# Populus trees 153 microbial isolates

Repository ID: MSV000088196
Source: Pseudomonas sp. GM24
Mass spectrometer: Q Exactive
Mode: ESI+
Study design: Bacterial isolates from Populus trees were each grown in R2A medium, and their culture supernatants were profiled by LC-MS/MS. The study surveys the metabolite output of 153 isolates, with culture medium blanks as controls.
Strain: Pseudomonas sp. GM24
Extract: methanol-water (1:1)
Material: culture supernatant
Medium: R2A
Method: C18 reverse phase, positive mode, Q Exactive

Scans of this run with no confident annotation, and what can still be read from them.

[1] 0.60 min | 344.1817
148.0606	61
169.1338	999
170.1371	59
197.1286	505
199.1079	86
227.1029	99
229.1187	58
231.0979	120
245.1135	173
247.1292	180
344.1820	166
[M+H]+ of C15H25N3O6; a weak lead is Pro-Val-Glu, CC(C)C(NC(=O)C1CCCN1)C(=O)NC(CCC(=O)O)C(=O)O or something close to it.
Peak formulas, by exact mass: 344.1820 = C15H26N3O6+ (precursor); 247.1292 = C10H19N2O5+ (loss of C5H7NO); 245.1135 = C10H17N2O5+ (loss of C5H9NO); 231.0979 = C9H15N2O5+; 229.1187 = C10H17N2O4+; 227.1029 = C10H15N2O4+; 199.1079 = C9H15N2O3+; 197.1286 = C10H17N2O2+; 169.1338 = C9H17N2O+; 148.0606 = C5H10NO4+

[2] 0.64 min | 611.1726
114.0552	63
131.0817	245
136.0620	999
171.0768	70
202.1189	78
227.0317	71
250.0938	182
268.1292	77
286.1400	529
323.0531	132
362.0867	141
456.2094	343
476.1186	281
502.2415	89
Ion C21H28N10O10P+, likely [M+H]+ of C21H27N10O10P; structure open. Likely class: Purine nucleotides.
Ranked candidates for C21H27N10O10P [M+H]+: COC1C(O)C(COP(=O)(O)OC2C(O)C(CO)OC2n2cnc3c(N)ncnc32)OC1n1cnc2c(N)ncnc21 (0.20); COC1C(O)C(COP(=O)(O)OCC2OC(n3cnc4c(N)ncnc43)C(O)C2O)OC1n1cnc2c(N)ncnc21 (0.09); COCC1OC(n2cnc3c(N)ncnc32)C(OP(=O)(O)OCC2OC(n3cnc4c(N)ncnc43)C(O)C2O)C1O (0.09); Nc1ncnc2c1ncn2C1OC(COP(=O)(O)COC2C(O)C(CO)OC2n2cnc3c(N)ncnc32)C(O)C1O (0.08); Nc1ncnc2c1ncn2C1OC(COP(=O)(O)COC2C(CO)OC(n3cnc4c(N)ncnc43)C2O)C(O)C1O (0.04); not listed (0.50)
Peak formulas, by exact mass: 456.2094 = C20H26N9O4+; 250.0938 = C10H12N5O3+; 202.1189 = C8H16N3O3+; 171.0768 = C7H11N2O3+; 136.0620 = C5H6N5+; 131.0817 = C5H11N2O2+; 114.0552 = C5H8NO2+

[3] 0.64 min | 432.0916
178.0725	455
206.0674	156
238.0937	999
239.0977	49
Best ion formula, uncertain: C14H19N5O9P+.
Ranked candidates for C14H18N5O9P [M+H]+: COC(=O)C(C)Nc1nc2c(ncn2C2OC3COP(=O)(O)OC3C2O)c(=O)[nH]1 (in silico) (0.12); not listed (0.88)
Peak formulas, by exact mass: 238.0937 = C9H12N5O3+; 206.0674 = C8H8N5O2+; 178.0725 = C7H8N5O+

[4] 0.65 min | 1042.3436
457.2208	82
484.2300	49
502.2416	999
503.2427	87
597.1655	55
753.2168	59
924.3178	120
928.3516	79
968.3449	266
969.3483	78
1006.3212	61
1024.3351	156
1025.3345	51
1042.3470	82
Neutral losses: H2O to 1024.3351, C2H2O3 to 968.3449.

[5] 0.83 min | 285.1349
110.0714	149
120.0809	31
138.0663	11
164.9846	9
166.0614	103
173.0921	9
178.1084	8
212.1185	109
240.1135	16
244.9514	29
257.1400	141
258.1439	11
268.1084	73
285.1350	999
[M+H]+ of C15H16N4O2; a weak lead is CYCLO(-HIS-PHE), O=C1NC(Cc2cnc[nH]2)C(=O)NC1Cc1ccccc1 or something close to it. Likely class: Carboxylic acids and derivatives.
Ranked candidates: CYCLO(-HIS-PHE), O=C1NC(Cc2cnc[nH]2)C(=O)NC1Cc1ccccc1 as [M+H]+ (0.65); Phe-his, NC(Cc1ccccc1)C(=O)NC(Cc1cnc[nH]1)C(=O)O as [M+H-H2O]+ (0.07); not listed (0.28)
Peak formulas, by exact mass: 285.1350 = C15H17N4O2+ (precursor); 268.1084 = C15H14N3O2+ (loss of NH3); 257.1400 = C14H17N4O+ (loss of CO); 240.1135 = C14H14N3O+ (loss of CH3NO); 212.1185 = C13H14N3+ (loss of C2H3NO2); 166.0614 = C7H8N3O2+; 138.0663 = C6H8N3O+; 120.0809 = C8H10N+; 110.0714 = C5H8N3+

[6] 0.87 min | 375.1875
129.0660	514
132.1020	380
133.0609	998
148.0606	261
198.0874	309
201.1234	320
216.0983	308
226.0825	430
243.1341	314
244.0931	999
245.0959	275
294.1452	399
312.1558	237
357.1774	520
[M+H]+ of C15H26N4O7; a weak lead is Glu-Asn-Ile, CCC(C)C(NC(=O)C(CC(N)=O)NC(=O)C(N)CCC(=O)O)C(=O)O or something close to it.
Peak formulas, by exact mass: 357.1774 = C15H25N4O6+ (loss of H2O); 312.1558 = C14H22N3O5+ (loss of CH5NO2); 294.1452 = C14H20N3O4+ (loss of CH7NO3); 244.0931 = C9H14N3O5+; 243.1341 = C11H19N2O4+; 226.0825 = C9H12N3O4+; 216.0983 = C8H14N3O4+; 201.1234 = C9H17N2O3+; 198.0874 = C8H12N3O3+; 148.0606 = C5H10NO4+; 133.0609 = C4H9N2O3+; 132.1020 = C6H14NO2+; 129.0660 = C5H9N2O2+

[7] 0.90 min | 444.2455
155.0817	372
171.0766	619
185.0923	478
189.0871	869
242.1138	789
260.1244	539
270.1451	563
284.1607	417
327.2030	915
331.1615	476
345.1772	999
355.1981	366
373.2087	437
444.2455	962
Best ion formula, uncertain: C19H34N5O7+.
Peak formulas, by exact mass: 444.2455 = C19H34N5O7+ (precursor); 373.2087 = C16H29N4O6+ (loss of C3H5NO); 355.1981 = C16H27N4O5+ (loss of C3H7NO2); 345.1772 = C14H25N4O6+ (loss of C5H9NO); 331.1615 = C13H23N4O6+; 327.2030 = C15H27N4O4+; 284.1607 = C13H22N3O4+; 270.1451 = C12H20N3O4+; 260.1244 = C10H18N3O5+; 242.1138 = C10H16N3O4+; 189.0871 = C7H13N2O4+; 185.0923 = C8H13N2O3+; 171.0766 = C7H11N2O3+; 155.0817 = C7H11N2O2+

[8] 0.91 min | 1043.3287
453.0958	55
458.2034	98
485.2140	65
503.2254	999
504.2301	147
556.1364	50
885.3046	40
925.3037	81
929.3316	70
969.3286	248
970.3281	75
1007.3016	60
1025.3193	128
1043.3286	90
Neutral losses: H2O to 1025.3193, C2H2O3 to 969.3286.

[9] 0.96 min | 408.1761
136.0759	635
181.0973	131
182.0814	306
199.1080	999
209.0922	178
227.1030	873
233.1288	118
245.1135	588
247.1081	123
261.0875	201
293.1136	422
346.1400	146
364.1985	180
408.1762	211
[M+H]+ of C19H25N3O7; a weak lead is Pro-Glu-Tyr, O=C(O)CCC(NC(=O)C1CCCN1)C(=O)NC(Cc1ccc(O)cc1)C(=O)O or something close to it.
Ranked candidates for C19H25N3O7 [M+H]+: Pro-Glu-Tyr, O=C(O)CCC(NC(=O)C1CCCN1)C(=O)NC(Cc1ccc(O)cc1)C(=O)O (0.30); not listed (0.70)
Peak formulas, by exact mass: 408.1762 = C19H26N3O7+ (precursor); 346.1400 = C17H20N3O5+ (loss of C2H6O2); 293.1136 = C14H17N2O5+; 261.0875 = C13H13N2O4+; 247.1081 = C13H15N2O3+; 245.1135 = C10H17N2O5+; 233.1288 = C13H17N2O2+; 227.1030 = C10H15N2O4+; 209.0922 = C10H13N2O3+; 199.1080 = C9H15N2O3+; 182.0814 = C9H12NO3+; 181.0973 = C9H13N2O2+; 136.0759 = C8H10NO+

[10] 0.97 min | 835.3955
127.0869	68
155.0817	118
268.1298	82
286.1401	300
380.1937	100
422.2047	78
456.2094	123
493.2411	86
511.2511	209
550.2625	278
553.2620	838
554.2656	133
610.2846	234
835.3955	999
Best ion formula, uncertain: C36H55N10O13+.
Peak formulas, by exact mass: 835.3955 = C36H55N10O13+ (precursor); 286.1401 = C12H20N3O5+; 268.1298 = C12H18N3O4+; 155.0817 = C7H11N2O2+; 127.0869 = C6H11N2O+

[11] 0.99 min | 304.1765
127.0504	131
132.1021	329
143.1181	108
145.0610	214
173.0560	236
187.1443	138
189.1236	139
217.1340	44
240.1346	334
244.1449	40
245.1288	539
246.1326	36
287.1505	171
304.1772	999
[M+H]+ of C15H21N5O2; a weak lead is N=C(N)NCCCC1NC(=O)C(Cc2ccccc2)NC1=O or something close to it.
Ranked candidates for C15H21N5O2 [M+H]+: N=C(N)NCCCC1NC(=O)C(Cc2ccccc2)NC1=O (0.60); not listed (0.40)
Peak formulas, by exact mass: 304.1772 = C15H22N5O2+ (precursor); 287.1505 = C15H19N4O2+ (loss of NH3); 245.1288 = C14H17N2O2+ (loss of CH5N3); 244.1449 = C14H18N3O+ (loss of CH4N2O); 217.1340 = C13H17N2O+ (loss of C2H5N3O); 187.1443 = C9H19N2O2+; 143.1181 = C7H15N2O+; 132.1021 = C6H14NO2+; 127.0504 = C5H7N2O2+

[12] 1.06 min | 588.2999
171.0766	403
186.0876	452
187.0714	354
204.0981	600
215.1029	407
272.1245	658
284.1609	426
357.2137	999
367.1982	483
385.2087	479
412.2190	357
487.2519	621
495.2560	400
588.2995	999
Ion C24H42N7O10+, likely [M+H]+ of C24H41N7O10; structure open. This scan alone may not settle the call.
Peak formulas, by exact mass: 588.2995 = C24H42N7O10+ (precursor); 495.2560 = C22H35N6O7+ (loss of C2H7NO3); 487.2519 = C20H35N6O8+; 367.1982 = C17H27N4O5+; 284.1609 = C13H22N3O4+; 272.1245 = C11H18N3O5+; 215.1029 = C9H15N2O4+; 204.0981 = C7H14N3O4+; 187.0714 = C7H11N2O4+; 186.0876 = C7H12N3O3+; 171.0766 = C7H11N2O3+

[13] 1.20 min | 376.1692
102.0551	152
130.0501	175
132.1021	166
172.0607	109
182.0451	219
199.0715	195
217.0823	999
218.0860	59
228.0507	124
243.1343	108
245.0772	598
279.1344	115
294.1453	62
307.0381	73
Tentative formulas, best first: C13H27N3NaO8+ (74% of fragment height). By mass alone: 172.0607 C7H10NO4+, 132.1021 C6H14NO2+, 130.0501 C5H8NO3+, 102.0551 C4H8NO2+.

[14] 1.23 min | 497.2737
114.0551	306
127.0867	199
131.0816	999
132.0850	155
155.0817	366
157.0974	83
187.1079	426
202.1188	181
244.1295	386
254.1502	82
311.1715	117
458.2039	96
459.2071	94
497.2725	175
[M+H]+ of C22H36N6O7; a weak lead is CC(NC(=O)C1CCCN1C(=O)CNC(=O)C(NC(=O)C1CCCN1C(=O)CN)C(C)C)C(=O)O or something close to it. This scan alone may not settle the call.
Ranked candidates for C22H36N6O7 [M+H]+: CC(NC(=O)C1CCCN1C(=O)CNC(=O)C(NC(=O)C1CCCN1C(=O)CN)C(C)C)C(=O)O (0.63); not listed (0.37)
Peak formulas, by exact mass: 497.2725 = C22H37N6O7+ (precursor); 311.1715 = C14H23N4O4+; 254.1502 = C12H20N3O3+; 244.1295 = C10H18N3O4+; 202.1188 = C8H16N3O3+; 187.1079 = C8H15N2O3+; 157.0974 = C7H13N2O2+; 155.0817 = C7H11N2O2+; 131.0816 = C5H11N2O2+; 127.0867 = C6H11N2O+; 114.0551 = C5H8NO2+

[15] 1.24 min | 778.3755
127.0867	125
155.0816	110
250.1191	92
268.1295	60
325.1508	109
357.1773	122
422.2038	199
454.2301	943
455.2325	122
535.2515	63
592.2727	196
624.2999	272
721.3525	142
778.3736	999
Ion C34H52N9O12+, likely [M+H]+ of C34H51N9O12; structure open.
Ranked candidates for C34H51N9O12 [M+H]+: CC(NC(=O)C1CCCN1C(=O)CNC(=O)C1CC(O)CN1C(=O)C1CCCN1C(=O)CNC(=O)C1CC(O)CN1C(=O)C1CCCN1C(=O)CN)C(=O)O (in silico) (0.12); not listed (0.88)
Peak formulas, by exact mass: 778.3736 = C34H52N9O12+ (precursor); 721.3525 = C32H49N8O11+ (loss of C2H3NO); 624.2999 = C27H42N7O10+; 592.2727 = C26H38N7O9+; 268.1295 = C12H18N3O4+; 250.1191 = C12H16N3O3+; 155.0816 = C7H11N2O2+; 127.0867 = C6H11N2O+
